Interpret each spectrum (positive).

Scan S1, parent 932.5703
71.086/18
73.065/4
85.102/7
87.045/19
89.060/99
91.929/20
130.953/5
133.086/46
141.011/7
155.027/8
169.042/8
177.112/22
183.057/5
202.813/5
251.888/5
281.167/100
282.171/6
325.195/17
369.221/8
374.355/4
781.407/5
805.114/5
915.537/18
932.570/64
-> Small ions: 89.060 C4H9O2+, 87.045 C4H7O2+, 85.102 C6H13+, 71.086 C5H11+. Often a marker: 89.060 (polyethylene glycol unit); isomers are possible. tR 185 s.

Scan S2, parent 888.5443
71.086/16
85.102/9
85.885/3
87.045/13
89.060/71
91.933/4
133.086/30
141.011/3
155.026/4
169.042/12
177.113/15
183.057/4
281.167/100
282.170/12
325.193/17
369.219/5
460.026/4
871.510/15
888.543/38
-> Small ions: 89.060 C4H9O2+, 87.045 C4H7O2+, 85.102 C6H13+, 71.086 C5H11+. Often a marker: 89.060 (polyethylene glycol unit); isomers are possible. tR 186 s.

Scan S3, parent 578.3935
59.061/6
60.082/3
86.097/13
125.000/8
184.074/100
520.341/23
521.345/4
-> Small ions: 86.097 C5H12N+, 59.061 C2H7N2+. tR 186 s.

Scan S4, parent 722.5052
57.071/10 C4H9+
71.086/37 C5H11+
85.102/22 C6H13+
87.045/23 C4H7O2+
89.060/100 C4H9O2+
91.055/5 C7H7+
119.086/3
121.065/15 C8H9O+
131.071/7 C6H11O3+
133.086/54 C6H13O3+
135.081/5 C9H11O+
147.081/9 C10H11O+
149.096/7 C10H13O+
163.113/3
165.091/6 C10H13O2+
175.097/6 C8H15O4+
177.113/17 C8H17O4+
221.138/5 C10H21O5+
247.206/21 C17H27O+
291.232/23 C19H31O2+
335.258/5 C21H35O3+
705.480/25 C37H69O12+ loss of NH3
706.483/9
722.506/48 C37H72NO12+ precursor
-> Tentatively CCCCCCCCCc1ccc(OCCOCCOCCOCCOCCOCCOCCOCCOCCOCCOCCO)cc1 or a related isomer (C37H68O12, [M+NH4]+). tR 187 s.
Structure candidates for C37H68O12 [M+NH4]+, most likely first: 37% CCCCCCCCCc1ccc(OCCOCCOCCOCCOCCOCCOCCOCCOCCOCCOCCO)cc1; 11% CCCCCCC(C)(C)c1ccc(OCCOCCOCCOCCOCCOCCOCCOCCOCCOCCOCCO)cc1; 6% CCC(C)CCC(CC)c1ccc(OCCOCCOCCOCCOCCOCCOCCOCCOCCOCCOCCO)cc1; 46% something else

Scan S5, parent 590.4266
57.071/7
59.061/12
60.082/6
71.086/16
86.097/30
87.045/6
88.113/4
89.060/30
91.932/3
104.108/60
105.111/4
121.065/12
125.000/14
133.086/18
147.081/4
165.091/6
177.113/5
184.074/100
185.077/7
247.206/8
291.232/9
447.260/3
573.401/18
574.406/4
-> Neutral losses: NH3 to 573.401. Small ions: 104.108 C5H14NO+, 89.060 C4H9O2+, 87.045 C4H7O2+, 86.097 C5H12N+, 71.086 C5H11+, 60.082 C3H10N+, 59.061 C2H7N2+, 57.071 C4H9+. Often a marker: 104.108 (choline), 89.060 (polyethylene glycol unit); isomers are possible. tR 188 s.

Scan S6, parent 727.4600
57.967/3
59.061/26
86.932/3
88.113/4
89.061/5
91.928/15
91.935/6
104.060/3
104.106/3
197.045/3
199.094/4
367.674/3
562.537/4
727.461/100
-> Ion formula C37H68NaO12+; adduct and structure open. Another ion of the same compound would help confirm this. tR 188 s.

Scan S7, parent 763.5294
59.061/100 C2H7N2+
89.060/3
91.929/10
102.128/6 C6H16N+
763.526/12
-> Tentative composition C39H75N2O12+. Another ion of the same compound would help confirm this. tR 188 s.

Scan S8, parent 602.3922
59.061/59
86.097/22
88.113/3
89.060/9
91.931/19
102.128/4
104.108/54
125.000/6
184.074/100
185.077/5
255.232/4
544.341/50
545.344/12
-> Small ions: 104.108 C5H14NO+, 89.060 C4H9O2+, 86.097 C5H12N+, 59.061 C2H7N2+. Often a marker: 104.108 (choline); isomers are possible. tR 188 s.

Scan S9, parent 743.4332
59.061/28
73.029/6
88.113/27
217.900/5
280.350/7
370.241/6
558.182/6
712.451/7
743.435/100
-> Ion formula C37H68KO12+; adduct and structure open. Another ion of the same compound would help confirm this. tR 188 s.

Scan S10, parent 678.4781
57.071/13 C4H9+
71.086/36 C5H11+
85.102/23 C6H13+
87.045/19 C4H7O2+
89.060/100 C4H9O2+
90.064/4
91.055/5 C7H7+
93.070/4
121.065/19 C8H9O+
131.071/7 C6H11O3+
133.086/52 C6H13O3+
135.080/3
147.081/11 C10H11O+
149.096/5 C10H13O+
163.112/3
165.091/6 C10H13O2+
175.097/4 C8H15O4+
177.113/15 C8H17O4+
221.139/4 C10H21O5+
247.206/21 C17H27O+
291.232/24 C19H31O2+
335.260/5 C21H35O3+
535.313/3
661.453/30 C35H65O11+ loss of NH3
662.457/8
678.480/45 C35H68NO11+ precursor
-> Tentatively CC(C)CCCCCCc1ccc(OCCOCCOCCOCCOCCOCCOCCOCCOCCOCCO)cc1 or a related isomer (C35H64O11, [M+NH4]+). tR 189 s.
Structure candidates for C35H64O11 [M+NH4]+, most likely first: 29% CCCCCCCCCc1ccc(OCCOCCOCCOCCOCCOCCOCCOCCOCCOCCO)cc1; 14% CCCCCCC(C)(C)c1ccc(OCCOCCOCCOCCOCCOCCOCCOCCOCCOCCO)cc1; 6% CC(C)C(C)CC(C)(C)c1ccc(OCCOCCOCCOCCOCCOCCOCCOCCOCCOCCO)cc1; 3% CC(C)CCCCCCc1ccc(OCCOCCOCCOCCOCCOCCOCCOCCOCCOCCO)cc1; 48% something else

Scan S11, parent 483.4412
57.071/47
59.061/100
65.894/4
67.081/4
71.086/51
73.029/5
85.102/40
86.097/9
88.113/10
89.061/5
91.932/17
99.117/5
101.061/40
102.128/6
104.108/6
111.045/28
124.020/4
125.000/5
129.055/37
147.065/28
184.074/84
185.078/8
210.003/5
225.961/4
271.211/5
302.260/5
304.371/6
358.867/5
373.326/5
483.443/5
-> Small ions: 104.108 C5H14NO+, 102.128 C6H16N+, 101.061 C5H9O2+, 99.117 C7H15+, 88.113 C5H14N+, 86.097 C5H12N+, 85.102 C6H13+, 71.086 C5H11+, 59.061 C2H7N2+, 57.071 C4H9+. tR 190 s.

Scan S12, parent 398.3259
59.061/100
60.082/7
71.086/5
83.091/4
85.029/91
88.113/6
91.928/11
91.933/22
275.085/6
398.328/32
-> Small ions: 88.113 C5H14N+, 85.029 C4H5O2+, 71.086 C5H11+, 60.082 C3H10N+, 59.061 C2H7N2+. Often a marker: 85.029 (the acylcarnitine marker); isomers are possible. tR 190 s.

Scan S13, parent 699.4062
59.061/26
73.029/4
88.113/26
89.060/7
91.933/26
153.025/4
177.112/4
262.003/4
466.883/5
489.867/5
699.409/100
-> Small ions: 89.060 C4H9O2+, 88.113 C5H14N+, 73.029 C3H5O2+, 59.061 C2H7N2+. Often a marker: 89.060 (polyethylene glycol unit); isomers are possible. tR 190 s.

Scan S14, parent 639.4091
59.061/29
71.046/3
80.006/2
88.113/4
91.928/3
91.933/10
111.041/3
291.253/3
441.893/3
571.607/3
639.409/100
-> Ion formula C33H60NaO10+; adduct and structure open. Another ion of the same compound would help confirm this. tR 191 s.

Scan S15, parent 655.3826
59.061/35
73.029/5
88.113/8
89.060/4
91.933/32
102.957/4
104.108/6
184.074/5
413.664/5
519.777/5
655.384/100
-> Tentative composition C33H60KO10+. Another ion of the same compound would help confirm this. tR 192 s.

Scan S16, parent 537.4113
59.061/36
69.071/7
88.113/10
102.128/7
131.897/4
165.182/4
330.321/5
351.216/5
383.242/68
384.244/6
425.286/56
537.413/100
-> Tentative formulas, best first: C27H57N2O8+, score 0.10. Small ions: 102.128 C6H16N+, 88.113 C5H14N+, 69.071 C5H9+, 59.061 C2H7N2+. tR 193 s.

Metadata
Organism or sample type: Homo sapiens
MS platform: Q-Exactive
Preparation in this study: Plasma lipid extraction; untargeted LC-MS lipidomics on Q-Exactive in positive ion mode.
Material: plasma
Method: positive mode LC-MS, Q-Exactive
Clinical group: early-stage lung cancer
Data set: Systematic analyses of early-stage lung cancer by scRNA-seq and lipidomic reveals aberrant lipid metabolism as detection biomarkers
